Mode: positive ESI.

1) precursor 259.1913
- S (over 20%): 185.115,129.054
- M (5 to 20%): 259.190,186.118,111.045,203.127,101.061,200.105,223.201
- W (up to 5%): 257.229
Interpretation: The ion is C14H27O4+. This scan alone may not settle the call. Eluted at 6.2 min.

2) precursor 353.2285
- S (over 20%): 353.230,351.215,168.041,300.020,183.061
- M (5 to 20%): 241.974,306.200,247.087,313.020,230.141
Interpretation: Tentative composition C18H34NaO5+. Another ion of the same compound would help confirm this. Eluted at 4.6 min.

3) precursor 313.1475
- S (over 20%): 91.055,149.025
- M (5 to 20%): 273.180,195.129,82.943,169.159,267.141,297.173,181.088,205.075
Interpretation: Losses from the precursor: CH2O2 to 267.141. Low-mass fragments fit 91.055 C7H7+. Formula: undetermined. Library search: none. Eluted at 6.2 min.

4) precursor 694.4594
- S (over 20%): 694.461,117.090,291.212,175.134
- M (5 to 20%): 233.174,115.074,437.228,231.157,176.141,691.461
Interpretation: Formula: undetermined. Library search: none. Eluted at 8.1 min.

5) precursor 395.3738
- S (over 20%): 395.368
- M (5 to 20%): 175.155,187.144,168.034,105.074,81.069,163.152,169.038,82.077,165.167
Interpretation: Formula: undetermined. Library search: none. Eluted at 9.0 min.

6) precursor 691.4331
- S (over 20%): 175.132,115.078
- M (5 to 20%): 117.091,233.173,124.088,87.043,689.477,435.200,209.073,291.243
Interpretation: Low-mass fragments fit 117.091 C6H13O2+, 87.043 C4H7O2+. Formula: undetermined. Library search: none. Eluted at 8.0 min.

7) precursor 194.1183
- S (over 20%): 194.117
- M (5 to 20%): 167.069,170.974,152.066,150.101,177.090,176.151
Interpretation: Tentative composition C11H16NO2+. Eluted at 5.4 min.

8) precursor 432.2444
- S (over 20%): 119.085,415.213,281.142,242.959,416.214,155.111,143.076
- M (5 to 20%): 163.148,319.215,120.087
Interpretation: Low-mass fragments fit 163.148 C12H19+, 119.085 C9H11+. Formula: undetermined. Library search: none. Eluted at 5.2 min.

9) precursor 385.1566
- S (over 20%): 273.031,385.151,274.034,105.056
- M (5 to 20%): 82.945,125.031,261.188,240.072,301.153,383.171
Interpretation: Tentative composition C20H27NaO4P+. Another ion of the same compound would help confirm this. Eluted at 6.9 min.

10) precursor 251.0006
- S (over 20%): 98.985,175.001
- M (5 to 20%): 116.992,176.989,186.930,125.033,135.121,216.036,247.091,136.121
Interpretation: Tentative composition C6H14Cl2O4P+. Eluted at 5.0 min.

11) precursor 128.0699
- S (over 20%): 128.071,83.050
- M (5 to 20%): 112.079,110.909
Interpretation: Tentative composition C6H10NO2+. Eluted at 2.3 min.

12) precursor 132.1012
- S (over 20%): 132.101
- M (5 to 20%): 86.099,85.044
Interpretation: Tentative composition C6H14NO2+. This scan alone may not settle the call. Eluted at 7.5 min.

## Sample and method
Acquired on: maXis
Sample: run type: blank
Study: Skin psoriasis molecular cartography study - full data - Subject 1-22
